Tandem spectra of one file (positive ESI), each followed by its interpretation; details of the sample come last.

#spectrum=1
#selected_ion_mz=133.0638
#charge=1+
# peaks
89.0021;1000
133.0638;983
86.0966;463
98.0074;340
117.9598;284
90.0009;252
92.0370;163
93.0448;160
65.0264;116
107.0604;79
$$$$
Small ions: 93.0448 C5H5N2+, 86.0966 C5H12N+. Possible markers: 86.0966 (leucine or isoleucine immonium). Retention time: 423 s.

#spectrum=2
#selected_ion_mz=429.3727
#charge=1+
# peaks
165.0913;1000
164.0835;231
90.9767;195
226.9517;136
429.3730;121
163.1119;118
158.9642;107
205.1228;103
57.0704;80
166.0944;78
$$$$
C29H49O2+; most likely C29H48O2 as [M+H]+. No structure assigned. (p = 0.77). Retention time: 426 s.
Peak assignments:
57.0704 C4H9+
163.1119 C11H15O+
164.0835 C10H12O2+•
165.0913 C10H13O2+
205.1228 C13H17O2+
429.3730 precursor
Chance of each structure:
Cc1c(C)c2c(c(C)c1O)CCC(C)(C=CCC(C)CCCC(C)CCCC(C)C)O2 as [M+H]+ (0.13)
Cc1c(C)c2c(c(C)c1O)CCC(C)(CCCC(C)CCCC(C)CCCC(C)(C)O)O2 as [M+H-H2O]+ (0.07)
13-hydroxy-alpha-tocopherol, Cc1c(C)c2c(c(C)c1O)CCC(C)(CCCC(C)CCCC(C)CCCC(C)CO)O2 as [M+H-H2O]+ (0.04)
other (0.76)

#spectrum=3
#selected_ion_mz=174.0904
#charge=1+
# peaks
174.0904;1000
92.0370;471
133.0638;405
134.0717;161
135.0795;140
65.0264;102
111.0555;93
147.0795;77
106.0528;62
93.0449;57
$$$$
Mass differences fit HCN to 147.0795. Small ions: 134.0717 C7H8N3+. Retention time: 427 s.

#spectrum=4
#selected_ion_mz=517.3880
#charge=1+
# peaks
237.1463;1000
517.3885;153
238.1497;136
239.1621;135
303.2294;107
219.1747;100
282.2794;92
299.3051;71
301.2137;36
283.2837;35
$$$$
Tentative composition C32H53O5+. This scan alone may not settle the call. Retention time: 430 s.

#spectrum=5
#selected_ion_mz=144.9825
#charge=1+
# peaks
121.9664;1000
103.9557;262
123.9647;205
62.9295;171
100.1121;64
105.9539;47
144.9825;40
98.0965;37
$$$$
Likely inorganic or metal-containing ion. (p = 0.80). Retention time: 432 s.

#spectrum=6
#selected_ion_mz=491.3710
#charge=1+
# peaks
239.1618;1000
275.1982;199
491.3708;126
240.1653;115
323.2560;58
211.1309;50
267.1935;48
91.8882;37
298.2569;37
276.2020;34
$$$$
No annotation. Retention time: 436 s.

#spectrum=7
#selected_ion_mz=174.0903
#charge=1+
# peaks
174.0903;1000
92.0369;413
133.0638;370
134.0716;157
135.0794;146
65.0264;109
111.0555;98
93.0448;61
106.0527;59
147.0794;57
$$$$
Mass differences fit HCN to 147.0794. Small ions: 134.0716 C7H8N3+. Retention time: 438 s.

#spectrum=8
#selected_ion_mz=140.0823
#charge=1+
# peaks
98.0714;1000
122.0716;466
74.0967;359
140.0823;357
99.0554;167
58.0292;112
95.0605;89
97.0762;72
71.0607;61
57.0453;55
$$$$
C6H10N3O+; most likely C6H9N3O as [M+H]+. No structure assigned. (p = 0.83). Retention time: 440 s.
Peak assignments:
57.0453 C2H5N2+ (C4H5NO lost)
58.0292 C2H4NO+ (C4H6N2 lost)
71.0607 C3H7N2+ (C3H3NO lost)
95.0605 C5H7N2+ (CH3NO lost)
97.0762 C5H9N2+ (HNCO lost)
98.0714 C4H8N3+ (C2H2O lost)
99.0554 C4H7N2O+ (C2H3N lost)
122.0716 C6H8N3+ (H2O lost)
140.0823 precursor

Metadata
Organism or sample type: Homo sapiens
Mass spectrometer: Q Exactive
Study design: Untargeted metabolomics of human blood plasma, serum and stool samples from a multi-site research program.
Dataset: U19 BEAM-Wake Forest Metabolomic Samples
Tags: Serum, Plasma, Fecal
